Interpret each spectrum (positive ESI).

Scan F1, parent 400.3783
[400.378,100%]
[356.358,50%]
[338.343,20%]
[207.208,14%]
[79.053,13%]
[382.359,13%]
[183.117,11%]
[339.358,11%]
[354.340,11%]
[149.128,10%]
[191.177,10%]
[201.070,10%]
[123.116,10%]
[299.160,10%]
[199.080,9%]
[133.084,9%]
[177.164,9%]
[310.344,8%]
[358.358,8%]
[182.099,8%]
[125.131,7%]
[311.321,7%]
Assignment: Fragments: 177.164 C13H21+, 123.116 C9H15+, 79.053 C6H7+. Tentative composition C24H50NO3+. Elutes at 10.0 min.

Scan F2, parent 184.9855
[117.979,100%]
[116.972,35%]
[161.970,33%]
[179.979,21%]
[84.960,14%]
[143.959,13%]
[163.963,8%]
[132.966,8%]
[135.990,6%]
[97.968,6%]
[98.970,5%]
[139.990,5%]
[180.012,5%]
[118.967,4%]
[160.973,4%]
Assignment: Reads as inorganic or metal-containing ion. Elutes at 10.3 min.

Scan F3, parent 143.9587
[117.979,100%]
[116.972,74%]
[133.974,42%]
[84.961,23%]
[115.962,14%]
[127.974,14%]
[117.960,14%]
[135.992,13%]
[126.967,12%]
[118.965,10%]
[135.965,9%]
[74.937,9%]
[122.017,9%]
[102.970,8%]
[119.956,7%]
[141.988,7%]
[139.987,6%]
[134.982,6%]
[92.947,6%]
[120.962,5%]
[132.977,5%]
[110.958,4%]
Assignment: Reads as inorganic or metal-containing ion. Elutes at 10.3 min.

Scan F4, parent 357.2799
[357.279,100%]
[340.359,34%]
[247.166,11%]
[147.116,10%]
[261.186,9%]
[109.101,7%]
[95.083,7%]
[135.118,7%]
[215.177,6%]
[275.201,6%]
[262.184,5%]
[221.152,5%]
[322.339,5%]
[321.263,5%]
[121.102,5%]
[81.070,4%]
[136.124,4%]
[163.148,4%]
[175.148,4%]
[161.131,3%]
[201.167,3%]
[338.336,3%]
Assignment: The ion is C24H37O2+. A better scan would help confirm this. Elutes at 10.0 min.

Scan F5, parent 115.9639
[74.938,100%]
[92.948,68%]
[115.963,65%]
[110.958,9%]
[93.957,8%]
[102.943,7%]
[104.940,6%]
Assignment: Reads as inorganic or metal-containing ion. Elutes at 10.2 min.

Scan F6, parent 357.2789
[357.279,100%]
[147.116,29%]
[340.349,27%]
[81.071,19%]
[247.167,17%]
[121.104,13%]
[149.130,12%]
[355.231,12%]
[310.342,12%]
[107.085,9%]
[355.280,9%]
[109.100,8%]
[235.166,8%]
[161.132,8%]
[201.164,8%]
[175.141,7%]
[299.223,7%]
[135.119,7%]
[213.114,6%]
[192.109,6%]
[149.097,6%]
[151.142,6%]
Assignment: Fragment formulas: 161.132 C12H17+, 107.085 C8H11+, 81.071 C6H9+. Tentative composition C24H37O2+. Elutes at 10.0 min.

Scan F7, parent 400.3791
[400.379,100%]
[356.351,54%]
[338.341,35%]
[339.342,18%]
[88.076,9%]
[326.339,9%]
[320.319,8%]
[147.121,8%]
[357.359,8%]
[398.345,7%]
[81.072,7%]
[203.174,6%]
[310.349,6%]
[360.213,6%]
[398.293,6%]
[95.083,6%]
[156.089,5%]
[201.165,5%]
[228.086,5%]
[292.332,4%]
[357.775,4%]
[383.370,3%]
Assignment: Peaks explained: 338.341 C22H44NO+, 88.076 C4H10NO+. Tentative composition C24H50NO3+. Elutes at 10.0 min.

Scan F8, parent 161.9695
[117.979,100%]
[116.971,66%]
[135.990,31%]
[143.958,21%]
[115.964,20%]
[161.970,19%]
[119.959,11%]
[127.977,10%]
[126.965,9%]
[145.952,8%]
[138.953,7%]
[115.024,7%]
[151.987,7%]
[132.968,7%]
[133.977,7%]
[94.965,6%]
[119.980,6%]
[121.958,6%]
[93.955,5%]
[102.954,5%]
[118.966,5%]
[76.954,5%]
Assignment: Reads as inorganic or metal-containing ion. Elutes at 10.2 min.

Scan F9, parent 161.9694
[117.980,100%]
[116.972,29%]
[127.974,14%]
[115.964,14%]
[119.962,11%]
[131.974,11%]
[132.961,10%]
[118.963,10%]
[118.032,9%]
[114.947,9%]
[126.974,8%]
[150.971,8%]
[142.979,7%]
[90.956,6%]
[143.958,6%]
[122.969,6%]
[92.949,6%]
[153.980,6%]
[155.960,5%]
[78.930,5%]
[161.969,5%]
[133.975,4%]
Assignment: Reads as inorganic or metal-containing ion. Elutes at 10.3 min.

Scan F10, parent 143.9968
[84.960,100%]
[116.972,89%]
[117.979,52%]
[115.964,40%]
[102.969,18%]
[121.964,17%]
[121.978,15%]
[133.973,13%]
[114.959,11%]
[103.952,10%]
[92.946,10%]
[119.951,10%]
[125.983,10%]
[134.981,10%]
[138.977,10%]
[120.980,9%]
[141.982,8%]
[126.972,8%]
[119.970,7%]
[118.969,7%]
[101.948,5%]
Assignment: Reads as inorganic or metal-containing ion. Elutes at 10.3 min.

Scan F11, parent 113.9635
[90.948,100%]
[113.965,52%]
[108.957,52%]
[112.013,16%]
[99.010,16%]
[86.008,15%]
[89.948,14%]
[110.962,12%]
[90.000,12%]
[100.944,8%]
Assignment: Reads as inorganic or metal-containing ion. Elutes at 10.3 min.

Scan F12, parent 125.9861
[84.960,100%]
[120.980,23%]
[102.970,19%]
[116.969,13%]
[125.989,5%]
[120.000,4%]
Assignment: Reads as inorganic or metal-containing ion. Elutes at 10.3 min.

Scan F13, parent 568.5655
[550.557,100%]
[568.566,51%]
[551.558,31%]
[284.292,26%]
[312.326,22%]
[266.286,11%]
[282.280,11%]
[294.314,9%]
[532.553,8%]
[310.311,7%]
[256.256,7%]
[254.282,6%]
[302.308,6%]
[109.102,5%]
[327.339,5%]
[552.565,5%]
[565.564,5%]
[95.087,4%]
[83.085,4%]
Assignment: Fragments: 550.557 C36H72NO2+, 312.326 C20H42NO+, 310.311 C20H40NO+. Probably Cer 36:0;O2, C36H73NO3, as [M+H]+. Elutes at 9.9 min.

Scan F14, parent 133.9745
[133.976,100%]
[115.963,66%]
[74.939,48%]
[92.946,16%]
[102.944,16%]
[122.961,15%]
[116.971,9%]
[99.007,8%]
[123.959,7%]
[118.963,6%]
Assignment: Reads as inorganic or metal-containing ion. Elutes at 10.2 min.

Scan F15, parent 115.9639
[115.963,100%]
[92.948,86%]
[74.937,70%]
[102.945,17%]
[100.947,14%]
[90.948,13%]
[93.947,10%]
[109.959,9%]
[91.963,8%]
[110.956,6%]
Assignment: Reads as inorganic or metal-containing ion. Elutes at 10.3 min.

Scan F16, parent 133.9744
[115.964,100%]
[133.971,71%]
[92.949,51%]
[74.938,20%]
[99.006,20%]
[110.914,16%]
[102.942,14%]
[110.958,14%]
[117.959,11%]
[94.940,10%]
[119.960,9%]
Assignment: Reads as inorganic or metal-containing ion. Elutes at 10.3 min.

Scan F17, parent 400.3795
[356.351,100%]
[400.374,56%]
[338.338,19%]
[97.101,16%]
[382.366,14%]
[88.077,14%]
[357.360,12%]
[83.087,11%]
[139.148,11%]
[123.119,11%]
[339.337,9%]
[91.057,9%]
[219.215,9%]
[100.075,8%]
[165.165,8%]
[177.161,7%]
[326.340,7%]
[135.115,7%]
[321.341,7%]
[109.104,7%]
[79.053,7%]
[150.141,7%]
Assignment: Candidate ion formulas, none certain: C24H50NO3+, score 0.58. If right, neutral C24H49NO3, [M+H]+. Assuming C24H50NO3+: peaks explained: 356.351 C22H46NO2+, 97.101 C7H13+. Elutes at 10.1 min.

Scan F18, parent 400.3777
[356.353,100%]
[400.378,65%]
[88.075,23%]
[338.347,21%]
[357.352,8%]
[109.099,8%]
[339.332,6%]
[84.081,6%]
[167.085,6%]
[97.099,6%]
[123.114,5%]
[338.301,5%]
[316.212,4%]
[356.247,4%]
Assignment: Assigned ions: 356.353 C22H46NO2+, 88.075 C4H10NO+. Likely formula C24H49NO3 ([M+H]+, ion C24H50NO3+). Elutes at 10.0 min.

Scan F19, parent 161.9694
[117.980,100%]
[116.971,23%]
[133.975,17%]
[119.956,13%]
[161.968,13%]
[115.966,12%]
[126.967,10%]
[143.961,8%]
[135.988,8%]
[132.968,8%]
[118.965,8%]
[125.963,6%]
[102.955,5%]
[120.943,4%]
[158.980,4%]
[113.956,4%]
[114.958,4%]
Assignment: Reads as inorganic or metal-containing ion. Elutes at 10.3 min.

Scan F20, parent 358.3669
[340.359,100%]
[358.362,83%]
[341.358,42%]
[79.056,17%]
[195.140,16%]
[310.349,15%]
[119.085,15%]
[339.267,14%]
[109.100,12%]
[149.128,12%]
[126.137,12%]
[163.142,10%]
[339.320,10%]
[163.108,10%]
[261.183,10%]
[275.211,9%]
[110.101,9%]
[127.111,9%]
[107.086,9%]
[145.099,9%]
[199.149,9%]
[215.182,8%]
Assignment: Fragments with one fitting formula: 149.128 C6H17N2O2+, 127.111 C8H15O+, 119.085 C9H11+. Elutes at 9.9 min.

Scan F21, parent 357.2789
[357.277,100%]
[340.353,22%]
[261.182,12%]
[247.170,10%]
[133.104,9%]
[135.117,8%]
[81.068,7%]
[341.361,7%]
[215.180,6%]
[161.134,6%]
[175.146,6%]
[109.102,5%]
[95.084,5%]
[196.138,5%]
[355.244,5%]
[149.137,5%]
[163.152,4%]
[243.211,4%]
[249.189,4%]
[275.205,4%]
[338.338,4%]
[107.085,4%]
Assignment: Assigned ions: 243.211 C18H27+, 215.180 C16H23+, 135.117 C10H15+, 109.102 C8H13+. The ion is C24H37O2+. Elutes at 10.0 min.

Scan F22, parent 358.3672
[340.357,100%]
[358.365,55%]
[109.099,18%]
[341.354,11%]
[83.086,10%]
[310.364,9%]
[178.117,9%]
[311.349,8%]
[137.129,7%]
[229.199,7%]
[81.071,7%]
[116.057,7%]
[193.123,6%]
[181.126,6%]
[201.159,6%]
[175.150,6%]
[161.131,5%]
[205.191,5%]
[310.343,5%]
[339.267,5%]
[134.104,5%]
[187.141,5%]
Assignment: Candidate ion formulas, none certain: C22H48NO2+, score 0.76. If right, neutral C22H47NO2, [M+H]+. Assuming C22H48NO2+: main product ions: 340.357 C22H46NO+, 83.086 C6H11+. Precursor loses H2O to 340.357. Elutes at 9.9 min.

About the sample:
Sample origin: Homo sapiens
MS platform: maXis
Material: feces (swab extract)
Extract: 90% ethanol
Title: AMG 500 09202016
Accession: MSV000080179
